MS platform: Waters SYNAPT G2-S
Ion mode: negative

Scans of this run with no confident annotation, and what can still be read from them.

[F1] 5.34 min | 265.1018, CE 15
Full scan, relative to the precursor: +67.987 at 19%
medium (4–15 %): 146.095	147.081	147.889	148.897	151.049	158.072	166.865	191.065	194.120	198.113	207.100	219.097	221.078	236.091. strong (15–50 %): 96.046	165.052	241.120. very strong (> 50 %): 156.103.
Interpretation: Mass differences fit CH2O2 to 219.097. No formula scored well. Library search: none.

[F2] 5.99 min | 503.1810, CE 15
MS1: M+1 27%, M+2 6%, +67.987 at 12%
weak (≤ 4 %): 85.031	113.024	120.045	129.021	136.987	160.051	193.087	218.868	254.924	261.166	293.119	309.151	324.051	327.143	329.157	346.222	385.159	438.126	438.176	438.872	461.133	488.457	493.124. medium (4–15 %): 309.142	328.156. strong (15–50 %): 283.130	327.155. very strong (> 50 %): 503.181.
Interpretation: Mass differences fit C3H6 to 461.133. No formula scored well. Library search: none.

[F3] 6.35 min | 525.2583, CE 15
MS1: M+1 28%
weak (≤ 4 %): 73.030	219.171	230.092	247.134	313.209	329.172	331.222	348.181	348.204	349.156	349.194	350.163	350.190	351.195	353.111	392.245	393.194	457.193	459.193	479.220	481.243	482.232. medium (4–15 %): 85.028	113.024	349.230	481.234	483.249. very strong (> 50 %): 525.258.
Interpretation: Mass differences fit C2H2O to 483.249, C2H6O to 479.220. No formula scored well. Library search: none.

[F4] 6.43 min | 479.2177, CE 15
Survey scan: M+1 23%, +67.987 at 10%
medium (4–15 %): 71.013 [C3H3O2-]	72.992	87.008 [C3H3O3-]	95.015 [C5H3O2-]	117.021 [C4H5O4-]	237.151 [C14H21O3-]	299.194	304.162	305.169	329.208	348.125	359.214	414.067	464.221	479.211 [precursor]. strong (15–50 %): 75.008 [C2H3O3-]	157.013	285.182	287.197	303.191	305.206	363.209	364.214	421.210 [C19H33O10- (C2H2O2 lost)]	479.220 [precursor]. very strong (> 50 %): 85.029 [C4H5O2-]	113.023 [C5H5O3-]	463.223.
Interpretation: Ion formula probably C21H35O12-. Another ion of the same compound would help confirm this.

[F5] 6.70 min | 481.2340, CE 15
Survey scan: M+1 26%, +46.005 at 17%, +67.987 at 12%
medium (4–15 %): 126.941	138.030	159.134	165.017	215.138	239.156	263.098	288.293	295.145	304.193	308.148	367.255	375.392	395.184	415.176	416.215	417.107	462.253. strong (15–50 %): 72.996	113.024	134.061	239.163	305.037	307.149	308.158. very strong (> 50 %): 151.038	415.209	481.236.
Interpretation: No formula scored well. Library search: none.

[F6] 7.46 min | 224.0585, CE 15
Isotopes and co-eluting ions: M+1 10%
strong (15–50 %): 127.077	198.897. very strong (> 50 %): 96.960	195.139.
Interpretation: Reads as multiply charged ion. Another ion of the same compound would help confirm this.

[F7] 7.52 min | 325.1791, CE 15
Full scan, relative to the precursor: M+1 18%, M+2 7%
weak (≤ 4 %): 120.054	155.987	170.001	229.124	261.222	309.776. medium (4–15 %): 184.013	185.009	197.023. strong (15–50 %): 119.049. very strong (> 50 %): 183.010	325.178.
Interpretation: Probably not a sample metabolite as such: iron adduct ion, FeC12H33N2O4-.

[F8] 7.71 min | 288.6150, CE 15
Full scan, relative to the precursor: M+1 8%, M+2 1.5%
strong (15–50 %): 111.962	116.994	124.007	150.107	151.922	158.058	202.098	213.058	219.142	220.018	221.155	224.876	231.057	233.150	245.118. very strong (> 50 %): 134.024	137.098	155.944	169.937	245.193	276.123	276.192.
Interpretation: Reads as multiply charged ion. Another ion of the same compound would help confirm this.

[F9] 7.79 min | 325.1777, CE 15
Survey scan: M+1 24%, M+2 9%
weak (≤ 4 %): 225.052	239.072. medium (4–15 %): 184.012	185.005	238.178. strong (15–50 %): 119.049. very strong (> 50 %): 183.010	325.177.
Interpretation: Probably not a sample metabolite as such: iron adduct ion, FeC12H33N2O4-.

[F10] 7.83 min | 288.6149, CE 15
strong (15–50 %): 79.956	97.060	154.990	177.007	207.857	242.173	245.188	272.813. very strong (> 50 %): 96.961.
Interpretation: Reads as multiply charged ion. Another ion of the same compound would help confirm this.

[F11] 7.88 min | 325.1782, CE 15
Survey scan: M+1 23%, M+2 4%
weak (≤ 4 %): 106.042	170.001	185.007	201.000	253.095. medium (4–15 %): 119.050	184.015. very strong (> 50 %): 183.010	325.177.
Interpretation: Probably not a sample metabolite as such: iron adduct ion, FeC12H33N2O4-.

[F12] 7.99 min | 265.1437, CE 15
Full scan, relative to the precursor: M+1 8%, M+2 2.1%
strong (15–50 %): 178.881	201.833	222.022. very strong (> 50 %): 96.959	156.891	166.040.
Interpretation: Ion formula probably C15H21O4-. This scan alone may not settle the call. Much of the strong signal is not assigned to this ion.

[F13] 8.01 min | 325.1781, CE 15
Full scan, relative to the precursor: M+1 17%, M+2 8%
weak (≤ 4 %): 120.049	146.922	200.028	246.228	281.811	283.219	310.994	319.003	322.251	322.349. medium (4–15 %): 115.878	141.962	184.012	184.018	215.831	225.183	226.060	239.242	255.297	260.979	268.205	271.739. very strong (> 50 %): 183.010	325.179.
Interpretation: Candidate ion formulas, none certain: C21H25O3- (25% of fragment height). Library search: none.

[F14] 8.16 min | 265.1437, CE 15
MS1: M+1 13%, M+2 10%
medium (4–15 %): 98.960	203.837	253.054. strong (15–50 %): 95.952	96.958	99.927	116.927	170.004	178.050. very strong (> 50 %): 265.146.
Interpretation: Ion formula probably C15H21O4-. This scan alone may not settle the call. Much of the strong signal is not assigned to this ion.

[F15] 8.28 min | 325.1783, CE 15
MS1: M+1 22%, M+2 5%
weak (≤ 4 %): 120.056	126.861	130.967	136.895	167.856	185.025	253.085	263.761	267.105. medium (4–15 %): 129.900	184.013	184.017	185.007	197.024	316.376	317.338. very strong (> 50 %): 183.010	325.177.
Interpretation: Candidate ion formulas, none certain: C21H25O3- (39% of fragment height). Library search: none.

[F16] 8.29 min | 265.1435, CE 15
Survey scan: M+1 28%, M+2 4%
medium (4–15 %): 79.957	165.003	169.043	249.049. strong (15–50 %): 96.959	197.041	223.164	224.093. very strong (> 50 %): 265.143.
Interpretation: Ion formula probably C15H21O4-. This scan alone may not settle the call. Much of the strong signal is not assigned to this ion.

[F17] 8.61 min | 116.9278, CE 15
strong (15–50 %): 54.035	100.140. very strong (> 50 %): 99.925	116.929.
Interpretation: Reads as inorganic or metal-containing ion. This scan alone may not settle the call.

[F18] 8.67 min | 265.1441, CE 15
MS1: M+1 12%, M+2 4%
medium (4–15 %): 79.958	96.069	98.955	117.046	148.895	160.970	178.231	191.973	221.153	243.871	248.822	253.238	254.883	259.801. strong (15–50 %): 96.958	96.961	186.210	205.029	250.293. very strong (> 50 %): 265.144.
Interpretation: Composition C15H21O4-; not identified further. This scan alone may not settle the call. Much of the strong signal is not assigned to this ion.

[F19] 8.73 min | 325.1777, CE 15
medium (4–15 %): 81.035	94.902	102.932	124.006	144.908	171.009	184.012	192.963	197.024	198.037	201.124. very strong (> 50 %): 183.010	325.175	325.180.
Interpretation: Candidate ion formulas, none certain: C13H29N2O5S- (50% of fragment height). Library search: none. The spectrum may be mixed.
